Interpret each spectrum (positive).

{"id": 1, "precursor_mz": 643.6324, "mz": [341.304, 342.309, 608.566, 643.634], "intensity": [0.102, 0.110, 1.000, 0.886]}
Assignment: Likely inorganic or metal-containing ion. Eluted at 559 s.

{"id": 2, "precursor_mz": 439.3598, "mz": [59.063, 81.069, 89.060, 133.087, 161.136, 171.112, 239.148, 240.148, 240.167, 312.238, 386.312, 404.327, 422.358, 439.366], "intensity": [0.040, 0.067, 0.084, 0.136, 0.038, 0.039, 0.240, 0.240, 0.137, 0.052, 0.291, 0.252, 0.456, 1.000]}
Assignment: Fragments with one fitting formula: 133.087 C6H13O3+, 89.060 C4H9O2+. Eluted at 95 s.

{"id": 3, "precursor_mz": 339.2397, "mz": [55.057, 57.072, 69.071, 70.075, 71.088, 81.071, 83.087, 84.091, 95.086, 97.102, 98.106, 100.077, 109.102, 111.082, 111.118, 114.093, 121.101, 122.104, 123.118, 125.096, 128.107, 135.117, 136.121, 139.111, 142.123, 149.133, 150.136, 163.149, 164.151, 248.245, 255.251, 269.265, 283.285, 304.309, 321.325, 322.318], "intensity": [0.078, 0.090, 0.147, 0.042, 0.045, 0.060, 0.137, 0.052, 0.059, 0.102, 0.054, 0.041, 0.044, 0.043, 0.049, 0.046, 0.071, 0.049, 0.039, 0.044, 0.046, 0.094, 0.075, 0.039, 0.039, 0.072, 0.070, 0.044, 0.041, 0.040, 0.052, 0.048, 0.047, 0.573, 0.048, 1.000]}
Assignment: Fragments with one fitting formula: 149.133 C11H17+, 135.117 C10H15+, 121.101 C9H13+, 97.102 C7H13+, 83.087 C6H11+. Eluted at 277 s.

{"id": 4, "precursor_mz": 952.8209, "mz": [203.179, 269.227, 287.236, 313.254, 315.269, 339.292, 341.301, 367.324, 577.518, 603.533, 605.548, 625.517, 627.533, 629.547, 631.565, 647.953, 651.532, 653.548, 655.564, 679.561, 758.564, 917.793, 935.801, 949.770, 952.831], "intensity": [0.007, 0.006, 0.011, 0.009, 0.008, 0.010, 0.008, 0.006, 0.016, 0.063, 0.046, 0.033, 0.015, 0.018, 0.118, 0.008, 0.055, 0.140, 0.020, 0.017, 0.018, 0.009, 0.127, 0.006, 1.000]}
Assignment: Losses from the precursor: NH3 to 935.801. Ion formula C61H108NO6+; adduct and structure open. Likely class: Glycerolipids. What was isolated is the M+2 isotope of that ion. Eluted at 639 s.

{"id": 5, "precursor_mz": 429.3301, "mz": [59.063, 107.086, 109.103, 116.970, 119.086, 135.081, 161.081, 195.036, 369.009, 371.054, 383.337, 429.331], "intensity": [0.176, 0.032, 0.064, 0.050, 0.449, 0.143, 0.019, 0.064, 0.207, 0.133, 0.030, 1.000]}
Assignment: Fragments with one fitting formula: 119.086 C9H11+, 107.086 C8H11+. Eluted at 68 s.

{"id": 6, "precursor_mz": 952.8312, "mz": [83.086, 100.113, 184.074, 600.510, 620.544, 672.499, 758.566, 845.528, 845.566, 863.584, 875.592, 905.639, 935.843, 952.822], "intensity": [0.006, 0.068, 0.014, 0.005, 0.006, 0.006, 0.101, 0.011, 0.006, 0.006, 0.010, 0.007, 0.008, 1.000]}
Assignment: Fragments with one fitting formula: 100.113 C6H14N+, 83.086 C6H11+. Eluted at 606 s.

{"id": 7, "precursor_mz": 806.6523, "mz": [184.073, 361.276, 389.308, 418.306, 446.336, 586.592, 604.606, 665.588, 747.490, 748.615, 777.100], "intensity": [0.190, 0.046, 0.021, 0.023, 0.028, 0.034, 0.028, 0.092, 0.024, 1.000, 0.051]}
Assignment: Ion formula probably C46H89NNaO8+. Eluted at 472 s.

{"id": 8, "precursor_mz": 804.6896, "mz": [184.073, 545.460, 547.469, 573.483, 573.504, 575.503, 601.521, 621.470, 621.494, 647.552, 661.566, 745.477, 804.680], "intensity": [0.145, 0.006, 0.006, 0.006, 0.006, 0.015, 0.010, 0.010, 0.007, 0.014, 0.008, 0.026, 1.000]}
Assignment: Ion formula probably C46H95NO7P+. Eluted at 545 s.

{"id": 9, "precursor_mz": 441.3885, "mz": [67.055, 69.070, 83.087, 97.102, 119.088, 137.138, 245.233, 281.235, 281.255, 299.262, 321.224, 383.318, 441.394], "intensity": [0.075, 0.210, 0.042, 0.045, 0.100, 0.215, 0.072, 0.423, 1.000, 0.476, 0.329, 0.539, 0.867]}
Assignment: Fragments with one fitting formula: 69.070 C5H9+, 67.055 C5H7+. Eluted at 290 s.

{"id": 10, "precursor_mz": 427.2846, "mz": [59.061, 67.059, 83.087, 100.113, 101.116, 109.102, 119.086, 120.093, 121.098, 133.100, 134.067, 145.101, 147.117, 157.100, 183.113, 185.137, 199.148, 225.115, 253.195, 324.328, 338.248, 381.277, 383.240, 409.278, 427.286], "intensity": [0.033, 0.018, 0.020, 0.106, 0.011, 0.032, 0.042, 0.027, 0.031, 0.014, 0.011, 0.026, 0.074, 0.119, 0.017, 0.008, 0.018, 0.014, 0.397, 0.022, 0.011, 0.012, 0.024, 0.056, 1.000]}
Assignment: Losses from the precursor: H2O to 409.278. Peaks explained: 253.195 C19H25+, 157.100 C12H13+, 147.117 C11H15+, 145.101 C11H13+, 119.086 C9H11+, 109.102 C8H13+. C27H39O4+; most likely C27H38O4 as [M+H]+. No structure assigned. Likely class: Steroids and steroid derivatives. Eluted at 94 s.

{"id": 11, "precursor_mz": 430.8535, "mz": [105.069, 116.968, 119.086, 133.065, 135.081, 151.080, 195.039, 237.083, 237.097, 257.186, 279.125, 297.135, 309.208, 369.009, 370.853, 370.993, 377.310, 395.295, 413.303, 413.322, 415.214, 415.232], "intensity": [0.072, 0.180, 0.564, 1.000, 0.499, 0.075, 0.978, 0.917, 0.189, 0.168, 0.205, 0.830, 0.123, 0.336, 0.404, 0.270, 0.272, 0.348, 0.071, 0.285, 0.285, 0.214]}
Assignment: Fragments with one fitting formula: 135.081 C9H11O+, 119.086 C9H11+. Eluted at 41 s.

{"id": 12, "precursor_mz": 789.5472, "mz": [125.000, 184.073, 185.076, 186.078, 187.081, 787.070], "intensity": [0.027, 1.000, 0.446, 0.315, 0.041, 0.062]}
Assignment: Tentatively the lipid PS 36:2 (C42H78NO10P, [M+H]+). What was isolated is the M+1 isotope of that ion. Eluted at 424 s.

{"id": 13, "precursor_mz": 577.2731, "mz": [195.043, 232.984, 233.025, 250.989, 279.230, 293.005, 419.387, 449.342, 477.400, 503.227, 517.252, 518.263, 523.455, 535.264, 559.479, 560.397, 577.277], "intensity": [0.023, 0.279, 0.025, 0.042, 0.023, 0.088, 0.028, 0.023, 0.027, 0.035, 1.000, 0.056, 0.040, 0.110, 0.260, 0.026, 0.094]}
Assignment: Losses from the precursor: C2H2O to 535.264, C2H4O2 to 517.252. Eluted at 198 s.

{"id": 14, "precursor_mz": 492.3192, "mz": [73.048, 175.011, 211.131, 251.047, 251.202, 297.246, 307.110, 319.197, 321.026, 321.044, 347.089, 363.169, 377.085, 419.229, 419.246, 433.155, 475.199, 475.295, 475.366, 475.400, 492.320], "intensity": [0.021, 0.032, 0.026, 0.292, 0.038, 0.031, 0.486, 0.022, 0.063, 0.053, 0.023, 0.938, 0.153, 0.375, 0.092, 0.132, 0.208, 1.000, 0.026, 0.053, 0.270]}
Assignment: Losses from the precursor: NH3 to 475.295. Formula candidates: C30H42N3O3+, score 0.47. Eluted at 118 s.

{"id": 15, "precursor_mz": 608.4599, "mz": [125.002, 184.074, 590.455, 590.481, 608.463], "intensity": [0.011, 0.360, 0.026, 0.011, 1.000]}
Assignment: Fragments: 590.455 C32H65NO6P+, 184.074 C5H15NO4P+. Tentatively the lipid LPC 24:0 (C32H66NO7P, [M+H]+). Eluted at 310 s.

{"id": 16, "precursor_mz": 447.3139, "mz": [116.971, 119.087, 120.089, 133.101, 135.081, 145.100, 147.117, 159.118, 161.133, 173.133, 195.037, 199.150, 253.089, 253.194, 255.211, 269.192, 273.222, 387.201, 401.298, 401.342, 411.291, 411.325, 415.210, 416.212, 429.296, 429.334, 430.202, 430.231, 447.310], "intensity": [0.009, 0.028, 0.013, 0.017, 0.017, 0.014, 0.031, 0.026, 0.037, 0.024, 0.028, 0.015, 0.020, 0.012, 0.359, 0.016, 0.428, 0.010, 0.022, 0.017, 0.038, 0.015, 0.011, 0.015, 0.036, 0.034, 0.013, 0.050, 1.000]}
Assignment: Fragments with one fitting formula: 173.133 C13H17+, 161.133 C12H17+, 159.118 C12H15+, 147.117 C11H15+, 119.087 C9H11+. Eluted at 45 s.

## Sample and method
Sample origin: Homo sapiens
Run details: material: fasted plasma; method: positive mode QTOF; clinical group: healthy control
Dataset: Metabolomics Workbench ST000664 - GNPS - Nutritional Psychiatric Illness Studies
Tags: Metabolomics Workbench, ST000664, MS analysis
